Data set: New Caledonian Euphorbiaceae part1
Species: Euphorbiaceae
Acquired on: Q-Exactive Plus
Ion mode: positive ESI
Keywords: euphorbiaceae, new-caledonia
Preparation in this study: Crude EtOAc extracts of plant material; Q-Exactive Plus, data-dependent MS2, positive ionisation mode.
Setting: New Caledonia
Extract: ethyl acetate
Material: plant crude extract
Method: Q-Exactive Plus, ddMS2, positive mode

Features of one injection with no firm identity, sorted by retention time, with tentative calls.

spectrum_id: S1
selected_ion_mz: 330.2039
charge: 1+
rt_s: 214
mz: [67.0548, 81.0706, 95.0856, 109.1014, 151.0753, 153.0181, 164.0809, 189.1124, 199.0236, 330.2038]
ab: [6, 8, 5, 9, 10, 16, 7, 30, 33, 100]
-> Low-mass fragments fit 109.1014 C8H13+, 95.0856 C7H11+, 81.0706 C6H9+, 67.0548 C5H7+. No confident formula. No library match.

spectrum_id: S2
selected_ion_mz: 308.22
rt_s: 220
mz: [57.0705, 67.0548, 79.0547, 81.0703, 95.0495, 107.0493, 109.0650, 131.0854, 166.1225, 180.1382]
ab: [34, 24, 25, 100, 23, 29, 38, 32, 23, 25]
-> Low-mass fragments fit 131.0854 C10H11+, 107.0493 C7H7O+, 95.0495 C6H7O+, 81.0703 C6H9+, 79.0547 C6H7+, 67.0548 C5H7+, 57.0705 C4H9+. No confident formula. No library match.

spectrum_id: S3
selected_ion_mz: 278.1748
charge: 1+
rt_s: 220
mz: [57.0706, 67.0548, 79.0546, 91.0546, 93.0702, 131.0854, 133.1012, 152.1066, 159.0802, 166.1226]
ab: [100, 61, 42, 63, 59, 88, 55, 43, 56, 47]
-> Low-mass fragments fit 166.1226 C10H16NO+, 133.1012 C10H13+, 131.0854 C10H11+, 93.0702 C7H9+, 91.0546 C7H7+, 79.0546 C6H7+, 67.0548 C5H7+, 57.0706 C4H9+. Commonly read as 91.0546 (benzyl or tropylium), though other structures fit. No confident formula. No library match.

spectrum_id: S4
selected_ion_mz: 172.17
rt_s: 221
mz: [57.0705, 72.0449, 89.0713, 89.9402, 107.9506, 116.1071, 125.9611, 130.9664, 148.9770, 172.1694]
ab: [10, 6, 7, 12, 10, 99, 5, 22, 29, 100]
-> Low-mass fragments fit 116.1071 C6H14NO+, 72.0449 C3H6NO+, 57.0705 C4H9+. No confident formula. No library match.

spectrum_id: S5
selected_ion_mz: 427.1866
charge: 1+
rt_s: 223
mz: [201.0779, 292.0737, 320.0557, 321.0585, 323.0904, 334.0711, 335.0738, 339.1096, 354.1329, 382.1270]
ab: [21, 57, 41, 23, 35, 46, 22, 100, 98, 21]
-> No confident formula. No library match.

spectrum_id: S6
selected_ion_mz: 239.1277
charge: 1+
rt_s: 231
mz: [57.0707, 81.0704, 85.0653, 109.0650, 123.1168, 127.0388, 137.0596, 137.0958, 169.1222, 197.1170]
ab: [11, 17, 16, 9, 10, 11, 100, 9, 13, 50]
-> Low-mass fragments fit 123.1168 C9H15+, 109.0650 C7H9O+, 85.0653 C5H9O+, 81.0704 C6H9+. No confident formula. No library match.

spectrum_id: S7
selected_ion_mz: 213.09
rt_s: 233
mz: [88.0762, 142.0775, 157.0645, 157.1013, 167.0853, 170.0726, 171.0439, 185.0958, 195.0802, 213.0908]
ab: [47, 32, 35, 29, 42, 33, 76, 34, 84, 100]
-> Low-mass fragments fit 157.1013 C12H13+, 88.0762 C4H10NO+. No confident formula. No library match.

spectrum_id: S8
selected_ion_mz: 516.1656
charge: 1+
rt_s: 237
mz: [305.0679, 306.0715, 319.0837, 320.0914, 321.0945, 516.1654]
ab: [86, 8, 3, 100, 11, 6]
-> No confident formula. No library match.

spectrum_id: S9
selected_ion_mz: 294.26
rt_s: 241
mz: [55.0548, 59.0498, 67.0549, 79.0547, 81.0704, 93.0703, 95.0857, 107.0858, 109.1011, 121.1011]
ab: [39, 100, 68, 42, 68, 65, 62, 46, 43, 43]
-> Low-mass fragments fit 93.0703 C7H9+, 81.0704 C6H9+, 79.0547 C6H7+, 67.0549 C5H7+, 59.0498 C3H7O+, 55.0548 C4H7+. No confident formula. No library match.

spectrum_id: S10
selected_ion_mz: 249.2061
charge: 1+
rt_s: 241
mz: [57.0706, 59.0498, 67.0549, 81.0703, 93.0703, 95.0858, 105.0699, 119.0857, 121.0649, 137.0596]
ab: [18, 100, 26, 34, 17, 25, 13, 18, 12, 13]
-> Low-mass fragments fit 59.0498 C3H7O+, 57.0706 C4H9+. No confident formula. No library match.

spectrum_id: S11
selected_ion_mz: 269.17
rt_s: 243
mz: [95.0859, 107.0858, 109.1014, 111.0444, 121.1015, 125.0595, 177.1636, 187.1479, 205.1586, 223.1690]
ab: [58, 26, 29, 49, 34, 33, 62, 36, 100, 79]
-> Low-mass fragments fit 109.1014 C8H13+, 107.0858 C8H11+, 95.0859 C7H11+. No confident formula. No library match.

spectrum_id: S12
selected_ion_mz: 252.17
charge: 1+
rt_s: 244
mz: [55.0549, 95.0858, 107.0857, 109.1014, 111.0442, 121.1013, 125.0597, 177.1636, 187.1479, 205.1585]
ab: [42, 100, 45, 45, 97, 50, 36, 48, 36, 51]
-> Low-mass fragments fit 125.0597 C7H9O2+, 111.0442 C6H7O2+, 109.1014 C8H13+, 107.0857 C8H11+, 95.0858 C7H11+, 55.0549 C4H7+. No confident formula. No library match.

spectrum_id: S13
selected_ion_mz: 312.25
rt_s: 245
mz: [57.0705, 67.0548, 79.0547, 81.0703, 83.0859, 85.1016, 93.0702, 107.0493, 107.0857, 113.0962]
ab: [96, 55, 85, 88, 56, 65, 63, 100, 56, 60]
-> Low-mass fragments fit 107.0857 C8H11+, 107.0493 C7H7O+, 93.0702 C7H9+, 85.1016 C6H13+, 83.0859 C6H11+, 81.0703 C6H9+, 79.0547 C6H7+, 67.0548 C5H7+, 57.0705 C4H9+. No confident formula. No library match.

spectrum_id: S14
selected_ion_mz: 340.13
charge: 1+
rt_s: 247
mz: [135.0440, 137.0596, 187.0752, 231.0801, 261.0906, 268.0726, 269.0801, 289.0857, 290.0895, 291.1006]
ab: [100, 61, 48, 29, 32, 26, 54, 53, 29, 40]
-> No confident formula. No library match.

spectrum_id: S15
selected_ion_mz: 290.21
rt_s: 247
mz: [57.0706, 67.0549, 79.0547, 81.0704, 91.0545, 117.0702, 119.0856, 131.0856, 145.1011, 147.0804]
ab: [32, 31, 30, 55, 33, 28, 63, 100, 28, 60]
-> Low-mass fragments fit 145.1011 C11H13+, 131.0856 C10H11+, 119.0856 C9H11+, 117.0702 C9H9+, 91.0545 C7H7+, 81.0704 C6H9+, 79.0547 C6H7+, 67.0549 C5H7+. Commonly read as 91.0545 (benzyl or tropylium), though other structures fit. No confident formula. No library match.

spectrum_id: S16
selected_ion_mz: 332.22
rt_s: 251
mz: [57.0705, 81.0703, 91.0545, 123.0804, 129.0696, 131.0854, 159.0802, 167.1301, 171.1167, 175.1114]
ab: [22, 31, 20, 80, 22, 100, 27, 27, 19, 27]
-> Low-mass fragments fit 171.1167 C13H15+, 131.0854 C10H11+, 129.0696 C10H9+, 123.0804 C8H11O+, 91.0545 C7H7+, 81.0703 C6H9+, 57.0705 C4H9+. Commonly read as 91.0545 (benzyl or tropylium), though other structures fit. No confident formula. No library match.

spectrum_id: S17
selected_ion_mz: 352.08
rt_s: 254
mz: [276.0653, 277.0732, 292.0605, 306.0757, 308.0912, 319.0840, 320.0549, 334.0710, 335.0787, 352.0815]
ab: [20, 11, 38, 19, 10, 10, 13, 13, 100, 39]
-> No confident formula. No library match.

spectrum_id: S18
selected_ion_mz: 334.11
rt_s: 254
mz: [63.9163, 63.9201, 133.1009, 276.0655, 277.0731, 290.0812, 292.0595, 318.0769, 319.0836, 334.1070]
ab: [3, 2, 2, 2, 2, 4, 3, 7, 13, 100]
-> Low-mass fragments fit 133.1009 C10H13+. No confident formula. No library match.

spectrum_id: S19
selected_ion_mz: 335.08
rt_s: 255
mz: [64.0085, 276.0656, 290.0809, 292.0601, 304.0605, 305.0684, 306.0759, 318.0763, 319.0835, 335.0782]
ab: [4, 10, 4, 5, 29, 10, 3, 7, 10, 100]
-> No confident formula. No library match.

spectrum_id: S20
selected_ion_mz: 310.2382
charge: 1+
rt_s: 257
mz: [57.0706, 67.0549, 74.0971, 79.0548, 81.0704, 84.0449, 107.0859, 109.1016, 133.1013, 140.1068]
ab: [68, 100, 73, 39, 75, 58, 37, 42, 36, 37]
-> Low-mass fragments fit 140.1068 C8H14NO+, 133.1013 C10H13+, 109.1016 C8H13+, 107.0859 C8H11+, 84.0449 C4H6NO+, 81.0704 C6H9+, 79.0548 C6H7+, 74.0971 C4H12N+, 67.0549 C5H7+. Commonly read as 84.0449 (glutamate or glutamine fragment), though other structures fit. No confident formula. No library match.

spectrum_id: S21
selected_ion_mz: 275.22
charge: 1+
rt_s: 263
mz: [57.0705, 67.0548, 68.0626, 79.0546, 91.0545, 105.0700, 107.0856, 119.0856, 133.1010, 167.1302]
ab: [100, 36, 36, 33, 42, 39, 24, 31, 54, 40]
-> Tentatively the lipid FA 14:5 amide of isobutylamine (C18H27NO, [M+H]+). The selected precursor is its M+1 isotope peak.

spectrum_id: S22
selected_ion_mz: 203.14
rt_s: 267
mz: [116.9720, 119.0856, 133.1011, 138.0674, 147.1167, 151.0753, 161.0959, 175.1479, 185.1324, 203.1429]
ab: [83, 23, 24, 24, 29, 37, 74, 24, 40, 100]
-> Low-mass fragments fit 147.1167 C11H15+, 133.1011 C10H13+. No confident formula. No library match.

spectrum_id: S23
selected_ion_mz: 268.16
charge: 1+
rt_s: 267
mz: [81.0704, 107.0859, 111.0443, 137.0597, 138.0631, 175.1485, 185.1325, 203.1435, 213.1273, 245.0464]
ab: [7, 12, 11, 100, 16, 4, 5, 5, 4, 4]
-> Low-mass fragments fit 81.0704 C6H9+. No confident formula. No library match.

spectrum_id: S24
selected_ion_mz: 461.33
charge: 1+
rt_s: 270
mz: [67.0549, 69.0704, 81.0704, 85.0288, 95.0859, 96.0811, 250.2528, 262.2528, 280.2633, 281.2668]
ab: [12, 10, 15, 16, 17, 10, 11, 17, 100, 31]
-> Low-mass fragments fit 96.0811 C6H10N+, 95.0859 C7H11+, 85.0288 C4H5O2+, 81.0704 C6H9+, 69.0704 C5H9+, 67.0549 C5H7+. No confident formula. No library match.

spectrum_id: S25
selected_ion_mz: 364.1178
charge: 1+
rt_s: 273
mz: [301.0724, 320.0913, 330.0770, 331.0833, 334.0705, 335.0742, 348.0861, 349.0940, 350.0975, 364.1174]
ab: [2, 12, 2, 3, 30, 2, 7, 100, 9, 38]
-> No confident formula. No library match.

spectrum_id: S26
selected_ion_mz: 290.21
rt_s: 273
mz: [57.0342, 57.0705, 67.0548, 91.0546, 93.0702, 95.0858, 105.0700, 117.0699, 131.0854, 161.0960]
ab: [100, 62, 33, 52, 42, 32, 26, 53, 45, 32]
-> Low-mass fragments fit 131.0854 C10H11+, 117.0699 C9H9+, 105.0700 C8H9+, 95.0858 C7H11+, 93.0702 C7H9+, 91.0546 C7H7+, 67.0548 C5H7+, 57.0705 C4H9+, 57.0342 C3H5O+. Commonly read as 91.0546 (benzyl or tropylium), though other structures fit. No confident formula. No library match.

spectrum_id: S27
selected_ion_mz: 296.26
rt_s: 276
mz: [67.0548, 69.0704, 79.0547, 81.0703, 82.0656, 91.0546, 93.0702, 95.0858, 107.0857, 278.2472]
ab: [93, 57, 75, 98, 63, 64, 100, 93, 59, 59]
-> Low-mass fragments fit 107.0857 C8H11+, 95.0858 C7H11+, 93.0702 C7H9+, 91.0546 C7H7+, 82.0656 C5H8N+, 81.0703 C6H9+, 79.0547 C6H7+, 69.0704 C5H9+, 67.0548 C5H7+. Commonly read as 91.0546 (benzyl or tropylium), though other structures fit. No confident formula. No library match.

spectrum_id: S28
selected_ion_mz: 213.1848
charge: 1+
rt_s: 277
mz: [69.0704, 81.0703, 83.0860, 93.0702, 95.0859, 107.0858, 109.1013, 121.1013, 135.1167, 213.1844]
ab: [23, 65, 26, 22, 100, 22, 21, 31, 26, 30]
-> Low-mass fragments fit 109.1013 C8H13+, 95.0859 C7H11+, 83.0860 C6H11+, 81.0703 C6H9+, 69.0704 C5H9+. No confident formula. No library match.

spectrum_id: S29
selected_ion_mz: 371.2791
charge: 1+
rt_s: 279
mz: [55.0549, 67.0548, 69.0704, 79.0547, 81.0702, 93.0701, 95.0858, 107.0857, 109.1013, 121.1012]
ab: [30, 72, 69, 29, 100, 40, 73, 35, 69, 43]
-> Low-mass fragments fit 109.1013 C8H13+, 107.0857 C8H11+, 95.0858 C7H11+, 93.0701 C7H9+, 81.0702 C6H9+, 79.0547 C6H7+, 69.0704 C5H9+, 67.0548 C5H7+, 55.0549 C4H7+. No confident formula. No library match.

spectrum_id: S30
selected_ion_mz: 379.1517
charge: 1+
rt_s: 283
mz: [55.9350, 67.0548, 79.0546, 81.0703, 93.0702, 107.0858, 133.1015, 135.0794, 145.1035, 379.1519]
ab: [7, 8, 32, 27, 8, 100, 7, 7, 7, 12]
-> Low-mass fragments fit 133.1015 C10H13+, 107.0858 C8H11+, 93.0702 C7H9+, 81.0703 C6H9+, 79.0546 C6H7+, 67.0548 C5H7+. No confident formula. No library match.

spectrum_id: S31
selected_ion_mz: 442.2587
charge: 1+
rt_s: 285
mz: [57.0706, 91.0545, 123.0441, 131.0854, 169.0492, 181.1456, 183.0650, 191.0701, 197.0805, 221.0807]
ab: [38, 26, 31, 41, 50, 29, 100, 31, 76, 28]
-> Low-mass fragments fit 131.0854 C10H11+, 123.0441 C7H7O2+, 91.0545 C7H7+, 57.0706 C4H9+. Commonly read as 91.0545 (benzyl or tropylium), though other structures fit. No confident formula. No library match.

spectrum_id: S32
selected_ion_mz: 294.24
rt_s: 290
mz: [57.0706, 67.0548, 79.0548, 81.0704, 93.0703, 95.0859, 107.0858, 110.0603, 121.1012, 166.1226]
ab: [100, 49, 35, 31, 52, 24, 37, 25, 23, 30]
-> Low-mass fragments fit 93.0703 C7H9+, 81.0704 C6H9+, 79.0548 C6H7+, 67.0548 C5H7+. No confident formula. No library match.

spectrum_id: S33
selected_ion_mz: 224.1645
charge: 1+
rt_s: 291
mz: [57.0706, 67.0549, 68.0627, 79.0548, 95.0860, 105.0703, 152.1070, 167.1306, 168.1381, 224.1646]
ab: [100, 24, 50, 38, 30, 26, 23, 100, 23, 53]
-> Low-mass fragments fit 152.1070 C9H14NO+, 105.0703 C8H9+, 95.0860 C7H11+, 79.0548 C6H7+, 67.0549 C5H7+. No confident formula. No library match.

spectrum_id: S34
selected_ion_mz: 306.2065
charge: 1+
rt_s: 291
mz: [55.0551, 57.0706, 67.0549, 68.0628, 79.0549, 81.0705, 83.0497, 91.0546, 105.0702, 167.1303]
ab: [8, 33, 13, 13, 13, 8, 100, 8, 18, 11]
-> Low-mass fragments fit 105.0702 C8H9+, 91.0546 C7H7+, 83.0497 C5H7O+, 81.0705 C6H9+, 79.0549 C6H7+, 67.0549 C5H7+. No confident formula. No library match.
